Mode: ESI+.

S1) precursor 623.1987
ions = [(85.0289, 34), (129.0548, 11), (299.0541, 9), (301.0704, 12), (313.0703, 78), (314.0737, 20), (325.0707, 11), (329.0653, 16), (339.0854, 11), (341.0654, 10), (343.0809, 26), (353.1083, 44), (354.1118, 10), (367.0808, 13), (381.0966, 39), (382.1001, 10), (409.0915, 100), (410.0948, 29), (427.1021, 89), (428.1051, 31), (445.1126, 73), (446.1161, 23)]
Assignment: C29H35O15+; most likely C29H34O15 as [M+H]+. No structure assigned. Estimated probability 0.77. Retention time: 209 s.
Annotated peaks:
  m/z 445.1126 C22H21O10+
  m/z 427.1021 C22H19O9+
  m/z 381.0966 C21H17O7+
  m/z 367.0808 C20H15O7+
  m/z 353.1083 C13H21O11+
  m/z 343.0809 C18H15O7+
  m/z 341.0654 C18H13O7+
  m/z 339.0854 C19H15O6+
  m/z 329.0653 C17H13O7+
  m/z 325.0707 C18H13O6+
  m/z 313.0703 C17H13O6+
  m/z 301.0704 C16H13O6+
  m/z 299.0541 C16H11O6+
  m/z 129.0548 C6H9O3+
  m/z 85.0289 C4H5O2+

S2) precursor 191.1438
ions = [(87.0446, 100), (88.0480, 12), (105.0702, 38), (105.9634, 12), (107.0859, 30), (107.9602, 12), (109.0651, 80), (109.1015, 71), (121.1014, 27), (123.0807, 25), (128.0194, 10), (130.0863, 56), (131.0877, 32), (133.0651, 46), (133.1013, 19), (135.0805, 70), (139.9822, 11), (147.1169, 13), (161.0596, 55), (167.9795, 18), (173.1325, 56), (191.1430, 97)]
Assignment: The ion is C13H19O+. Estimated probability 0.99. Retention time: 199 s.
Possible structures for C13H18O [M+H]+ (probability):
  4-(2,6,6-trimethylcyclohex-2-en-1-ylidene)but-3-en-2-one, CC(=O)C=C=C1C(C)=CCCC1(C)C: 0.36
  4-[(E)-but-2-enylidene]-3,5,5-trimethylcyclohex-2-en-1-one, CC=CC=C1C(C)=CC(=O)CC1(C)C: 0.07
  4,8,8a-trimethyl-1,4a,5,6-tetrahydronaphthalen-2-one, CC1=CC(=O)CC2(C)C(C)=CCCC12: 0.04
  other: 0.53
Annotated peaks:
  m/z 191.1430 C13H19O+ (precursor)
  m/z 173.1325 C13H17+ (loss of H2O)
  m/z 147.1169 C11H15+ (loss of C2H4O)
  m/z 135.0805 C9H11O+ (loss of C4H8)
  m/z 133.1013 C10H13+ (loss of C3H6O)
  m/z 133.0651 C9H9O+ (loss of C4H10)
  m/z 123.0807 C8H11O+ (loss of C5H8)
  m/z 121.1014 C9H13+ (loss of C4H6O)
  m/z 109.1015 C8H13+ (loss of C5H6O)
  m/z 109.0651 C7H9O+ (loss of C6H10)
  m/z 107.0859 C8H11+ (loss of C5H8O)
  m/z 105.0702 C8H9+ (loss of C5H10O)

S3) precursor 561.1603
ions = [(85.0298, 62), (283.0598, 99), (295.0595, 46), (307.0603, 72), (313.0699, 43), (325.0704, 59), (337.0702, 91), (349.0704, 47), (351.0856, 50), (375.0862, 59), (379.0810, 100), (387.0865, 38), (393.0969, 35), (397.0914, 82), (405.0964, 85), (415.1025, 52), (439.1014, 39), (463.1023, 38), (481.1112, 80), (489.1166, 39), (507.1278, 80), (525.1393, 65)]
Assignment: [M+H]+ of C27H28O13; probably cassiaoccidentalin A, CC1OC(c2c(O)cc3oc(-c4ccc(O)cc4)cc(=O)c3c2O)C(OC2OC(C)C(O)C(O)C2O)C(=O)C1O or a near isomer. Class: Flavonoids. Estimated probability 0.72. Retention time: 196 s.
Annotated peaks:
  m/z 525.1393 C27H25O11+ (loss of 2 H2O)
  m/z 507.1278 C27H23O10+ (loss of 3 H2O)
  m/z 489.1166 C27H21O9+ (loss of H8O4)
  m/z 463.1023 C25H19O9+ (loss of C2H10O4)
  m/z 439.1014 C23H19O9+
  m/z 415.1025 C21H19O9+
  m/z 397.0914 C21H17O8+
  m/z 393.0969 C22H17O7+
  m/z 379.0810 C21H15O7+
  m/z 351.0856 C20H15O6+
  m/z 349.0704 C20H13O6+
  m/z 337.0702 C19H13O6+
  m/z 325.0704 C18H13O6+
  m/z 313.0699 C17H13O6+
  m/z 307.0603 C18H11O5+
  m/z 295.0595 C17H11O5+
  m/z 283.0598 C16H11O5+

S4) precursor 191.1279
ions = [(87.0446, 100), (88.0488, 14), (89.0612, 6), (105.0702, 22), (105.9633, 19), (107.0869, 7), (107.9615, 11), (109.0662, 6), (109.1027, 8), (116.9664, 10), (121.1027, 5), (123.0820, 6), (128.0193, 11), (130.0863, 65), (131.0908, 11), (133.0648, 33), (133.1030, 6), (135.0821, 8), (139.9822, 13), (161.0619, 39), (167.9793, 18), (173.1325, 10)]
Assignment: C9H19O4+; most likely C9H18O4 as [M+H]+. No structure assigned. Some main peaks are unassigned, so the spectrum may be mixed. Retention time: 208 s.

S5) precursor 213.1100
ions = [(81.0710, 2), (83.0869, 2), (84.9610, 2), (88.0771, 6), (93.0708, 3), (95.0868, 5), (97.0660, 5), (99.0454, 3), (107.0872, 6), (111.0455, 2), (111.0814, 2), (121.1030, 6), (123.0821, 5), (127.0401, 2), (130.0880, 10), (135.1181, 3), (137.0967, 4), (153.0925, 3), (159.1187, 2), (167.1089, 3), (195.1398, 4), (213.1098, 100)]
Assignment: Best ion formula, uncertain: C9H18NaO4+. Another ion of the same compound would help confirm this. Retention time: 201 s.

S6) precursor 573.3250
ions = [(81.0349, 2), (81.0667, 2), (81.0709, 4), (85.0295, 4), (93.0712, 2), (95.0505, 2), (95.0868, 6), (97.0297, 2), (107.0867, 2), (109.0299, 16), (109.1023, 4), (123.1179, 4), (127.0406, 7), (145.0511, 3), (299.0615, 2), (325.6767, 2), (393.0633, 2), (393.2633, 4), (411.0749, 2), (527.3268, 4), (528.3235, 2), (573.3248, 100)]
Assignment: Best ion formula, uncertain: C25H45N6O9+. This spectrum alone may not be enough to confirm it. Retention time: 207 s.

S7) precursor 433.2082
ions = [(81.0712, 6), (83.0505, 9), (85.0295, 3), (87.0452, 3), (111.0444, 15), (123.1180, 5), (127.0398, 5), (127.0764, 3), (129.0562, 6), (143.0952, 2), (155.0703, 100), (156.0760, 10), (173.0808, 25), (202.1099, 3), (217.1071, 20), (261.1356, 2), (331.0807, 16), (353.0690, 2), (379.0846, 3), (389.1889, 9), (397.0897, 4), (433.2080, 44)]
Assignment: Best ion formula, uncertain: C20H33O10+. This scan alone may not settle the call. Estimated probability 0.73. Retention time: 208 s.
Possible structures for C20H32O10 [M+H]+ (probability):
  1,4,7,14,17,20-hexaoxacyclohexacosane-8,13,21,26-tetrone, O=C1CCCCC(=O)OCCOCCOC(=O)CCCCC(=O)OCCOCCO1: 0.40
  other: 0.60
Annotated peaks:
  m/z 433.2080 C20H33O10+ (precursor)
  m/z 217.1071 C10H17O5+
  m/z 173.0808 C8H13O4+
  m/z 155.0703 C8H11O3+
  m/z 127.0398 C6H7O3+
  m/z 111.0444 C6H7O2+

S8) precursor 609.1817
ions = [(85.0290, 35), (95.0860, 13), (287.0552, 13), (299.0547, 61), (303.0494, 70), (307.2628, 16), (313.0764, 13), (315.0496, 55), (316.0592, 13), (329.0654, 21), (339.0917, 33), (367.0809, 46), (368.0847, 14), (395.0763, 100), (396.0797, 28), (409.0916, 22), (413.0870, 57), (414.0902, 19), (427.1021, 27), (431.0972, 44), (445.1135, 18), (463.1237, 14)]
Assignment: The ion is C28H33O15+. Estimated probability 0.99. Retention time: 201 s.
Annotated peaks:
  m/z 463.1237 C22H23O11+
  m/z 445.1135 C22H21O10+
  m/z 431.0972 C21H19O10+
  m/z 427.1021 C22H19O9+
  m/z 413.0870 C21H17O9+
  m/z 367.0809 C20H15O7+
  m/z 339.0917 C12H19O11+
  m/z 329.0654 C17H13O7+
  m/z 316.0592 C16H12O7+•
  m/z 315.0496 C16H11O7+
  m/z 313.0764 C10H17O11+
  m/z 303.0494 C15H11O7+
  m/z 299.0547 C16H11O6+
  m/z 287.0552 C15H11O6+
  m/z 95.0860 C7H11+
  m/z 85.0290 C4H5O2+

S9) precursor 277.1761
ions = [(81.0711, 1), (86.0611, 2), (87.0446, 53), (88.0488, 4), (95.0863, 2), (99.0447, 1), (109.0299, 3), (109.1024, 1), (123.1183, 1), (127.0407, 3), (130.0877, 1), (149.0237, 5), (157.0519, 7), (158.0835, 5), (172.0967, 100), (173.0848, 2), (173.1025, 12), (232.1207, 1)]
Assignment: Best ion formula, uncertain: C12H25N2O5+. Estimated probability 0.90. Retention time: 210 s.
Annotated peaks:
  m/z 172.0967 C8H14NO3+
  m/z 149.0237 C8H5O3+
  m/z 87.0446 C4H7O2+

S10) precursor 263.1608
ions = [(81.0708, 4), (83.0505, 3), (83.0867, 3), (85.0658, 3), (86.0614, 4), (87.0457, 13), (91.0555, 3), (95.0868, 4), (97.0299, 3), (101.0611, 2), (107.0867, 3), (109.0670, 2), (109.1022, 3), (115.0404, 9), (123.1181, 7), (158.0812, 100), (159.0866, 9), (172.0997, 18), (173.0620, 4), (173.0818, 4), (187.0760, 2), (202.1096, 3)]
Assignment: Best ion formula, uncertain: C11H23N2O5+. This spectrum alone may not be enough to confirm it. Estimated probability 0.57. Retention time: 212 s.
Annotated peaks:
  m/z 172.0997 C11H12N2+•
  m/z 158.0812 C7H12NO3+

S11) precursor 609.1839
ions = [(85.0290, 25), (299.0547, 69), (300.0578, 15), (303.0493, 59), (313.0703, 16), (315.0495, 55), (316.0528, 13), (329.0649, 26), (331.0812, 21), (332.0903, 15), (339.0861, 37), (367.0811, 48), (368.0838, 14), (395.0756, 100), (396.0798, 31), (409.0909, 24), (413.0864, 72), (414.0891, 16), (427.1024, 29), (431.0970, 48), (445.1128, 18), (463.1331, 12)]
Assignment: The ion is C28H33O15+. Class: Flavonoids. Estimated probability 0.99. Retention time: 208 s.
Annotated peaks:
  m/z 445.1128 C22H21O10+
  m/z 431.0970 C21H19O10+
  m/z 427.1024 C22H19O9+
  m/z 413.0864 C21H17O9+
  m/z 367.0811 C20H15O7+
  m/z 339.0861 C19H15O6+
  m/z 332.0903 C17H16O7+•
  m/z 331.0812 C17H15O7+
  m/z 329.0649 C17H13O7+
  m/z 315.0495 C16H11O7+
  m/z 313.0703 C17H13O6+
  m/z 303.0493 C15H11O7+
  m/z 299.0547 C16H11O6+
  m/z 85.0290 C4H5O2+

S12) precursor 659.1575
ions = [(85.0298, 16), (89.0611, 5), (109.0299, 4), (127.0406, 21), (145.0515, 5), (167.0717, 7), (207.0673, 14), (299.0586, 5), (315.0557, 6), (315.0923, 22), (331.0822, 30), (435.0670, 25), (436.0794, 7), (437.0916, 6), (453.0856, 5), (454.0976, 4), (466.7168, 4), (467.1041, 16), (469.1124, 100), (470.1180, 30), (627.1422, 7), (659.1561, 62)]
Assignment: C29H32NaO16+; most likely C29H32O16 as [M+Na]+. No structure assigned. This scan alone may not settle the call. Estimated probability 0.86. Retention time: 206 s.
Annotated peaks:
  m/z 659.1561 C29H32NaO16+ (precursor)
  m/z 467.1041 C17H23O15+
  m/z 453.0856 C14H22NaO15+
  m/z 331.0822 C17H15O7+
  m/z 315.0923 C10H19O11+
  m/z 315.0557 C9H15O12+
  m/z 299.0586 C7H16NaO11+

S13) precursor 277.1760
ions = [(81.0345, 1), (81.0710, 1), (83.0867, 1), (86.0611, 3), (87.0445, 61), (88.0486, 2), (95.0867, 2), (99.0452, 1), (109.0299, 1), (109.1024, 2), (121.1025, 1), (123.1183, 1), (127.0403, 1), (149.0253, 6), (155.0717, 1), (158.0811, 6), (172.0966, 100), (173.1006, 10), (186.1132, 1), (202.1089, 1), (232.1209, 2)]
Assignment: Best ion formula, uncertain: C12H25N2O5+. Estimated probability 0.90. Retention time: 203 s.
Annotated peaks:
  m/z 172.0966 C8H14NO3+
  m/z 158.0811 C7H12NO3+
  m/z 87.0445 C4H7O2+

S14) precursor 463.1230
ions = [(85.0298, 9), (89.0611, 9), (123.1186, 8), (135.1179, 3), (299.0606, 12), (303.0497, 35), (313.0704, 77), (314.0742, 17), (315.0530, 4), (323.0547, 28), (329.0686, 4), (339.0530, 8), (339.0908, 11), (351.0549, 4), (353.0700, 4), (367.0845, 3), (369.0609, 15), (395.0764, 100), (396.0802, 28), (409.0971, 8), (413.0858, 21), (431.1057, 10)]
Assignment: Best ion formula, uncertain: C22H23O11+. This scan alone may not settle the call. Estimated probability 0.79. Retention time: 203 s.
Annotated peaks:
  m/z 413.0858 C21H17O9+ (loss of CH6O2)
  m/z 395.0764 C21H15O8+ (loss of CH8O3)
  m/z 369.0609 C19H13O8+ (loss of C3H10O3)
  m/z 313.0704 C17H13O6+
  m/z 303.0497 C15H11O7+
  m/z 299.0606 C9H15O11+

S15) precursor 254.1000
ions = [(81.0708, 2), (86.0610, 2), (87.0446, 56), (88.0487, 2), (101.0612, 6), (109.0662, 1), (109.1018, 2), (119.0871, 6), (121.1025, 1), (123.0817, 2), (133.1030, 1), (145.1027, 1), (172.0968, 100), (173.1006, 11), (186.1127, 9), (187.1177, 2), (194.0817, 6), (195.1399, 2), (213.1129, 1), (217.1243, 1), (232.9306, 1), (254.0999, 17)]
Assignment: Tentatively 2-[acetyl(2-acetyloxyethyl)amino]ethyl acetate, CC(=O)OCCN(CCOC(C)=O)C(C)=O (C10H17NO5, [M+Na]+). Estimated probability 0.64. Retention time: 200 s.
Possible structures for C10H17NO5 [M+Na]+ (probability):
  2-[acetyl(2-acetyloxyethyl)amino]ethyl acetate, CC(=O)OCCN(CCOC(C)=O)C(C)=O: 0.64
  other: 0.36
Annotated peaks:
  m/z 254.0999 C10H17NNaO5+ (precursor)
  m/z 194.0817 C10H12NO3+ (loss of H5NaO2)
  m/z 186.1127 C9H16NO3+ (loss of CHNaO2)
  m/z 172.0968 C8H14NO3+ (loss of C2H3NaO2)
  m/z 87.0446 C4H7O2+

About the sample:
Organism: Zea mays
Mass spectrometer: Q-Exactive
Health: infected
Method: Q-Exactive LC-MS/MS
Project: 3D-Maize I
